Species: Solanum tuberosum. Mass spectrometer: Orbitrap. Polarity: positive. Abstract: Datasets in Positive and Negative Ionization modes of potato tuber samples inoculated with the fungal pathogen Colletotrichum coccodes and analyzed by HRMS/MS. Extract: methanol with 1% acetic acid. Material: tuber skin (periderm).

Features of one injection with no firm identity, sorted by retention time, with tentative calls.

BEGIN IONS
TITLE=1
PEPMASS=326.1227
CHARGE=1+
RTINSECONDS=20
69.0341 13 C4H5O+
85.0287 10 C4H5O2+
87.0318 12
95.0495 8 C6H7O+
97.0287 20 C5H5O2+
99.0442 6 C5H7O2+
107.0496 23 C7H7O+
112.0392 8 C5H6NO2+
119.0490 17 C8H7O+
121.0644 7 C8H9O+
123.0439 35 C7H7O2+
127.0389 15 C6H7O3+ (C9H13NO4 lost)
130.0493 8 C5H8NO3+ (C10H12O4 lost)
136.0754 42 C8H10NO+ (C7H10O6 lost)
143.0572 6
144.0650 10 C6H10NO3+ (C9H10O4 lost)
147.0437 19 C9H7O2+ (C6H13NO5 lost)
148.0752 42 C9H10NO+ (C6H10O6 lost)
161.0676 7
165.0543 39 C9H9O3+ (C6H11NO4 lost)
182.0806 20 C9H12NO3+ (C6H8O4 lost)
194.0811 9 C10H12NO3+ (C5H8O4 lost)
260.0915 6 C14H14NO4+ (CH6O3 lost)
262.1067 10 C14H16NO4+ (CH2O2 + H2O lost)
280.1166 44
298.1269 6
308.1114 55
326.1220 100 C15H20NO7+ precursor
END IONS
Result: Composition C15H20NO7+; not identified further. Class: Carboxylic acids and derivatives.

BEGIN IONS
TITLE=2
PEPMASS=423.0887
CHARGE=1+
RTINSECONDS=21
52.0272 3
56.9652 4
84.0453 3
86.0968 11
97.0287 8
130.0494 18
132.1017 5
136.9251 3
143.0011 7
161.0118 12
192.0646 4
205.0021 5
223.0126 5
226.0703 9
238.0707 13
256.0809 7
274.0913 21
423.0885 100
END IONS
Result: Low-mass fragments fit 130.0494 C5H8NO3+, 97.0287 C5H5O2+, 86.0968 C5H12N+, 84.0453 C4H6NO+. Commonly read as 86.0968 (leucine or isoleucine immonium), 84.0453 (glutamate or glutamine fragment), though other structures fit. Formula candidates: C15H23N2O8S2+ (88% of fragment height). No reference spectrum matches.

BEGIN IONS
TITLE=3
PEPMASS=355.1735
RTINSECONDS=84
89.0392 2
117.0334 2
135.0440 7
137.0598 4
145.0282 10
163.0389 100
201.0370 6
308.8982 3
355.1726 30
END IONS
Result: Formula candidates: C16H28NaO7+ (76% of fragment height); C18H27O7+ (67% of fragment height). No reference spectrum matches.

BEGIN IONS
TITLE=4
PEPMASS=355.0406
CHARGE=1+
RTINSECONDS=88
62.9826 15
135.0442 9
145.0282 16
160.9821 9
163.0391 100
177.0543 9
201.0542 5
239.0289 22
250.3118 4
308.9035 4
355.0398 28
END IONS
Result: Formula candidates: C13H11N2O10+ (71% of fragment height); C16H16ClO5S+ (79% of fragment height). If right, neutral C13H10N2O10, [M+H]+. Under C13H11N2O10+: assigned ions: 201.0542 C12H9O3+, 177.0543 C10H9O3+, 163.0391 C9H7O3+, 145.0282 C9H5O2+, 135.0442 C8H7O2+. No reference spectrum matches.

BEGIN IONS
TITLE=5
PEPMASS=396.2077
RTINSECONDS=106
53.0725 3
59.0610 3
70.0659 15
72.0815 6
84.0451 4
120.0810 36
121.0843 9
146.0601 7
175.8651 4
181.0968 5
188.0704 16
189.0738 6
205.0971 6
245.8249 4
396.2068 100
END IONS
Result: Low-mass fragments fit 120.0810 C8H10N+, 84.0451 C4H6NO+, 72.0815 C4H10N+, 70.0659 C4H8N+, 59.0610 C2H7N2+. Commonly read as 120.0810 (phenylalanine immonium), 70.0659 (proline immonium), though other structures fit. No confident formula. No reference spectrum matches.

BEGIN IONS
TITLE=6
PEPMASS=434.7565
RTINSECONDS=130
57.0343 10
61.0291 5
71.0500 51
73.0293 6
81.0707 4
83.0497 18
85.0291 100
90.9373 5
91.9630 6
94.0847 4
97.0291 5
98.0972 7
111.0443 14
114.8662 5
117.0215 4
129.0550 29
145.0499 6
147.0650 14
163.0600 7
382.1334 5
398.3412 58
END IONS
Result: Low-mass fragments fit 129.0550 C6H9O3+, 111.0443 C6H7O2+, 98.0972 C6H12N+, 97.0291 C5H5O2+, 85.0291 C4H5O2+, 83.0497 C5H7O+, 73.0293 C3H5O2+, 71.0500 C4H7O+, 61.0291 C2H5O2+, 57.0343 C3H5O+. No confident formula. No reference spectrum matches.

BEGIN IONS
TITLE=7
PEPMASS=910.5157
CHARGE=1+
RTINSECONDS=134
83.9849 4 C3O3+•
85.0290 10 C4H5O2+
98.0897 4
98.0969 14 C6H12N+
129.8804 4
176.9606 4
325.1135 7 C12H21O10+
471.3392 4
910.5158 100 C47H76NO16+ precursor
END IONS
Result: Best ion formula, uncertain: C47H76NO16+.

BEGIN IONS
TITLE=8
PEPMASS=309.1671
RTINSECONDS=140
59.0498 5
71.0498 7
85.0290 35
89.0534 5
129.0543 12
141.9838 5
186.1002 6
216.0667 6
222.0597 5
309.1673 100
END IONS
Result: Low-mass fragments fit 85.0290 C4H5O2+, 71.0498 C4H7O+, 59.0498 C3H7O+. No confident formula. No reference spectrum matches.

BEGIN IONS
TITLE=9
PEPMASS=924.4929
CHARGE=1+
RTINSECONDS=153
71.0499 28 C4H7O+
83.0499 10 C5H7O+
84.0813 8 C5H10N+
85.0291 35 C4H5O2+
98.0966 5 C6H12N+
99.0451 6 C5H7O2+
114.0915 13 C6H12NO+
129.0550 17 C6H9O3+
184.2372 5
287.6839 5
410.3050 14 C27H40NO2+
428.3156 21 C27H42NO3+
438.1389 5 C20H24NO10+
452.3136 17 C26H44O6+•
470.3263 100 C29H44NO4+
481.1902 5 C20H33O13+
505.4729 5
520.3869 5 C27H54NO8+
632.3774 19
778.4321 16
END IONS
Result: Best ion formula, uncertain: C47H74NO17+.

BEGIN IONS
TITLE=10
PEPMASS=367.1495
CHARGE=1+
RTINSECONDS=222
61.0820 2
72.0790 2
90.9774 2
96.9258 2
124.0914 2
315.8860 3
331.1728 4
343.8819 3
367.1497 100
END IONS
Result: Best ion formula, uncertain: C17H23N2O7+. The call may need more than this one scan.

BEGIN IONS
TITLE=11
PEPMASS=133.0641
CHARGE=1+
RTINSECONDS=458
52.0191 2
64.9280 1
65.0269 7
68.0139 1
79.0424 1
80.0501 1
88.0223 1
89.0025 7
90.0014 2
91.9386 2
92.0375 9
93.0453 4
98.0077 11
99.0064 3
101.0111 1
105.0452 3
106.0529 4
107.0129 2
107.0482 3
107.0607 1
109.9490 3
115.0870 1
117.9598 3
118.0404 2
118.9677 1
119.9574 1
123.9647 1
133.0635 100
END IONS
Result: Mass differences fit HCN to 106.0529. Low-mass fragments fit 105.0452 C6H5N2+, 93.0453 C5H5N2+. No confident formula. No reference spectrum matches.

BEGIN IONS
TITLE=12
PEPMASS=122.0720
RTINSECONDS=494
54.0350 7
67.0302 1
68.0506 4 C4H6N+ (C2H2N2 lost)
70.0662 1
80.0505 1
81.0457 27 C4H5N2+ (C2H3N lost)
82.0535 14
93.0459 1
95.0613 11 C5H7N2+ (HCN lost)
105.0457 2 C6H5N2+ (NH3 lost)
122.0720 100 C6H8N3+ precursor
END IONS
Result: Best ion formula, uncertain: C6H8N3+. This scan alone may not settle the call.
